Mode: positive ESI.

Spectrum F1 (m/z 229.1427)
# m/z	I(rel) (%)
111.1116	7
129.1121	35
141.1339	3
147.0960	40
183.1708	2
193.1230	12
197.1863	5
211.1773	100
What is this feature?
Ion formula C12H21O4+; adduct and structure open. A better scan would help confirm this. Much of the strong signal is not assigned to this ion. Retention time: 0.2 min.

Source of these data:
Source: Homo sapiens
Acquired on: LTQ Orbitrap Velos (Thermo Scientific)
Preparation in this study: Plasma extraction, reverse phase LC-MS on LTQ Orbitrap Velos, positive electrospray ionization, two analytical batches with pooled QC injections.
Run details: material: maternal plasma
Project: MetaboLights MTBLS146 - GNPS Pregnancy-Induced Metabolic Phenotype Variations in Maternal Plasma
Tags: Homo sapiens
